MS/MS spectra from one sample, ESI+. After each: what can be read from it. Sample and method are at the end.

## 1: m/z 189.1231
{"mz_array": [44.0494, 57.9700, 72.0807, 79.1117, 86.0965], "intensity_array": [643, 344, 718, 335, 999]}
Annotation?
Likely formula C8H16N2O3 ([M+H]+, ion C8H17N2O3+). Class: Carboxylic acids and derivatives. Observed at 0.7 min. CE 50.
Assigned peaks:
  44.0494 = C2H6N+
  72.0807 = C4H10N+
  86.0965 = C5H12N+

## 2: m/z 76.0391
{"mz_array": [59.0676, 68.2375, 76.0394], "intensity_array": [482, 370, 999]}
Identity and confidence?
Best ion formula, uncertain: C2H6NO2+. A better scan would help confirm this. Observed at 0.7 min. CE 50.

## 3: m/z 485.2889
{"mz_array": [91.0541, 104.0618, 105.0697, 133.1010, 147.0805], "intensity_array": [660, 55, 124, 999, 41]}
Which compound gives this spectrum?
Likely CCCc1ccc(C2OC(C(O)CO)C3OC(c4ccc(CCC)cc4)OC(CCC)C3O2)cc1 (C29H40O6, [M+H]+). Class: Benzene and substituted derivatives. Observed at 0.7 min. CE 50.
Candidates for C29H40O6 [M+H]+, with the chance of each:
  CCCc1ccc(C2OC(C(O)CO)C3OC(c4ccc(CCC)cc4)OC(CCC)C3O2)cc1 0.82
  something else 0.18
Assigned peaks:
  91.0541 = C7H7+ benzyl/tropylium
  105.0697 = C8H9+
  133.1010 = C10H13+
  147.0805 = C10H11O+

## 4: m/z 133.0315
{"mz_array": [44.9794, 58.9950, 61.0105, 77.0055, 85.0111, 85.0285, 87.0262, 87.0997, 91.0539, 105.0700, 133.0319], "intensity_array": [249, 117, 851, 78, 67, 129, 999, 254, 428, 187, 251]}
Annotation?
Likely formula C5H8O2S ([M+H]+, ion C5H9O2S+). The spectrum may be mixed. Observed at 0.7 min. CE 50.
Candidates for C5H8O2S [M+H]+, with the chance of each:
  3-methylsulfanyloxolan-2-one, CSC1CCOC1=O 0.18
  something else 0.82
Assigned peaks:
  44.9794 = CHS+ loss of C4H8O2
  58.9950 = C2H3S+ loss of C3H6O2
  61.0105 = C2H5S+ loss of C3H4O2
  77.0055 = C2H5OS+ loss of C3H4O
  85.0111 = C4H5S+ loss of CH4O2
  85.0285 = C4H5O2+ loss of CH4S
  87.0262 = C4H7S+ loss of CH2O2
  133.0319 = C5H9O2S+ (precursor)

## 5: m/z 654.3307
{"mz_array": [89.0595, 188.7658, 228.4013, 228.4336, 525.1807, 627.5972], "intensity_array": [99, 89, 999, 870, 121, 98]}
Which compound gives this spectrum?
Best ion formula, uncertain: C33H54NO8P2+. A better scan would help confirm this. Some main peaks are unassigned, so the spectrum may be mixed. Observed at 0.7 min. CE 50.

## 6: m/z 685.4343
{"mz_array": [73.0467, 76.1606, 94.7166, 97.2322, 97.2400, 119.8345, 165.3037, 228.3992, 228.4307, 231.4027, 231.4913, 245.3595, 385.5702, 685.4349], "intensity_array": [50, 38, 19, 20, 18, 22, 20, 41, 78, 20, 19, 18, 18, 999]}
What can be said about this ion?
Best ion formula, uncertain: C42H63NaO4P+. This ion alone may not settle the call. Observed at 0.7 min. CE 50.

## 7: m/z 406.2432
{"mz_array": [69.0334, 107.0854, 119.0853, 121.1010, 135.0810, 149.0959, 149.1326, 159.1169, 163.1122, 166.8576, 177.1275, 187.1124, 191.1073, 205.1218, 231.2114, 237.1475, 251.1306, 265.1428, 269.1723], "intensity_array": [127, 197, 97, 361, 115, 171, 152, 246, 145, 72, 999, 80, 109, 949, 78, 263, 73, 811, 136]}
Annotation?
Likely formula C19H32O8 ([M+NH4]+, ion C19H36NO8+). Class: Carboxylic acids and derivatives. Observed at 0.7 min. CE 50.
Assigned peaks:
  69.0334 = C4H5O+
  107.0854 = C8H11+
  119.0853 = C9H11+
  121.1010 = C9H13+
  135.0810 = C9H11O+
  149.0959 = C10H13O+
  149.1326 = C11H17+
  159.1169 = C12H15+
  163.1122 = C11H15O+
  177.1275 = C12H17O+
  187.1124 = C13H15O+
  191.1073 = C12H15O2+
  205.1218 = C13H17O2+
  231.2114 = C17H27+

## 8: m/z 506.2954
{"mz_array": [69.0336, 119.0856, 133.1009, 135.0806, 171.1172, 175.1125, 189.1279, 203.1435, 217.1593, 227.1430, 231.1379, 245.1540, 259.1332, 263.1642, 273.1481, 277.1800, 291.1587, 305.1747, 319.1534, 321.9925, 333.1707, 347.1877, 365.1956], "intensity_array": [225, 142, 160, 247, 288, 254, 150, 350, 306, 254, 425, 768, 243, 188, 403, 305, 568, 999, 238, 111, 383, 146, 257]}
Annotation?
Low-mass fragments fit 135.0806 C9H11O+, 133.1009 C10H13+, 119.0856 C9H11+, 69.0336 C4H5O+. Observed at 0.7 min. CE 50.

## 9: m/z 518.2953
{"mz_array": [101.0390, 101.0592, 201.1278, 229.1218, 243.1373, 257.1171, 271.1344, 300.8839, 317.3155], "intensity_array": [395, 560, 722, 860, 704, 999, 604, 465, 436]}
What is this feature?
Best ion formula, uncertain: C25H44NO10+. A better scan would help confirm this. Observed at 0.7 min. CE 50.
Assigned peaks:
  101.0390 = C8H5+
  101.0592 = C5H9O2+
  201.1278 = C14H17O+
  229.1218 = C15H17O2+
  243.1373 = C16H19O2+
  257.1171 = C16H17O3+
  271.1344 = C20H17N+•

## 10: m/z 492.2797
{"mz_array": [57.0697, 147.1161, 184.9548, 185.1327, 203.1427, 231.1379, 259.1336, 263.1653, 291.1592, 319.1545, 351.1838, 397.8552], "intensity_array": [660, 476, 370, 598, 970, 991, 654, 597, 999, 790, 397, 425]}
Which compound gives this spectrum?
Best ion formula, uncertain: C22H39N5NaO6+. This ion alone may not settle the call. Observed at 0.7 min. CE 50.
Assigned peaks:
  57.0697 = C4H9+
  147.1161 = C11H15+
  185.1327 = C14H17+
  203.1427 = C14H19O+
  231.1379 = C15H19O2+
  259.1336 = C16H19O3+
  291.1592 = C17H23O4+
  319.1545 = C18H23O5+

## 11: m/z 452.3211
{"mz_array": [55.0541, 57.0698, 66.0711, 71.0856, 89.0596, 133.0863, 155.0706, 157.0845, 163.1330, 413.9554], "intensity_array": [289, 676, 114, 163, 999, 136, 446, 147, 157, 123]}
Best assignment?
Likely Bis[2-(2-butoxyethoxy)ethyl] hexandioate, CCCCOCCOCCOC(=O)CCCCC(=O)OCCOCCOCCCC or a close isomer (C22H42O8, [M+NH4]+). Observed at 0.7 min. CE 50.
Candidates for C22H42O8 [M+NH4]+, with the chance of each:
  Bis[2-(2-butoxyethoxy)ethyl] hexandioate, CCCCOCCOCCOC(=O)CCCCC(=O)OCCOCCOCCCC 0.39
  something else 0.61
Assigned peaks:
  55.0541 = C4H7+
  57.0698 = C4H9+
  71.0856 = C5H11+
  89.0596 = C4H9O2+
  133.0863 = C6H13O3+
  155.0706 = C8H11O3+
  163.1330 = C8H19O3+

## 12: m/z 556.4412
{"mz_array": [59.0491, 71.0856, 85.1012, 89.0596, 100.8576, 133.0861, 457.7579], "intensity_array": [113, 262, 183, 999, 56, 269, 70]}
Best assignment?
Likely Octaethylene glycol monododecyl ether, CCCCCCCCCCCCOCCOCCOCCOCCOCCOCCOCCOCCO or a close isomer (C28H58O9, [M+NH4]+). Class: Organooxygen compounds. Observed at 0.7 min. CE 50.
Candidates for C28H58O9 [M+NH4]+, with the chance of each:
  Octaethylene glycol monododecyl ether, CCCCCCCCCCCCOCCOCCOCCOCCOCCOCCOCCOCCO 0.72
  something else 0.28
Assigned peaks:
  59.0491 = C3H7O+
  71.0856 = C5H11+
  85.1012 = C6H13+
  89.0596 = C4H9O2+
  133.0861 = C6H13O3+

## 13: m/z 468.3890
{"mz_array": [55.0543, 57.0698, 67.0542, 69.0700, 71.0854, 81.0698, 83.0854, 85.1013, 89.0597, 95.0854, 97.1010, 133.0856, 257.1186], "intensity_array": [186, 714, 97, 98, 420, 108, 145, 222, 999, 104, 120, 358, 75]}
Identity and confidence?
Tentatively Hexaethylene glycol monododecyl ether, CCCCCCCCCCCCOCCOCCOCCOCCOCCOCCO or a related isomer (C24H50O7, [M+NH4]+). Class: Organooxygen compounds. Observed at 0.7 min. CE 50.
Candidates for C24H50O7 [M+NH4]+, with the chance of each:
  Hexaethylene glycol monododecyl ether, CCCCCCCCCCCCOCCOCCOCCOCCOCCOCCO 0.53
  something else 0.47
Assigned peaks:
  55.0543 = C4H7+
  57.0698 = C4H9+
  67.0542 = C5H7+
  69.0700 = C5H9+
  71.0854 = C5H11+
  81.0698 = C6H9+
  83.0854 = C6H11+
  85.1013 = C6H13+
  95.0854 = C7H11+
  97.1010 = C7H13+

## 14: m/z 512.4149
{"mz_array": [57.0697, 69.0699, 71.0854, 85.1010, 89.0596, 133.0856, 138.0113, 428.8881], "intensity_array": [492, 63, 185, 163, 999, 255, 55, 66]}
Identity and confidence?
Tentatively Dodecylheptaglycol, CCCCCCCCCCCCOCCOCCOCCOCCOCCOCCOCCO or a related isomer (C26H54O8, [M+NH4]+). Class: Organooxygen compounds. Observed at 0.7 min. CE 50.
Candidates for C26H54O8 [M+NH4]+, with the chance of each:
  Dodecylheptaglycol, CCCCCCCCCCCCOCCOCCOCCOCCOCCOCCOCCO 0.52
  something else 0.48
Assigned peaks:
  57.0697 = C4H9+
  69.0699 = C5H9+
  71.0854 = C5H11+
  85.1010 = C6H13+
  89.0596 = C4H9O2+
  133.0856 = C6H13O3+

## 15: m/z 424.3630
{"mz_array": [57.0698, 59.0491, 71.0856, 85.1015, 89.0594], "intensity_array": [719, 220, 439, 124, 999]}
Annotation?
Likely formula C22H46O6 ([M+NH4]+, ion C22H50NO6+). Observed at 0.7 min. CE 50.
Candidates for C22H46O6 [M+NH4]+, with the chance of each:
  Laureth-5, CCCCCCCCCCCCOCCOCCOCCOCCOCCO 0.30
  something else 0.70
Assigned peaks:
  57.0698 = C4H9+
  59.0491 = C3H7O+
  71.0856 = C5H11+
  85.1015 = C6H13+

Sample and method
Species: Escherichia coli
Mass spectrometer: Thermo Orbitrap Exploris 240
Strain: clinical isolate
Material: culture supernatant
Dose: 4x MIC
Time: 2 h
Data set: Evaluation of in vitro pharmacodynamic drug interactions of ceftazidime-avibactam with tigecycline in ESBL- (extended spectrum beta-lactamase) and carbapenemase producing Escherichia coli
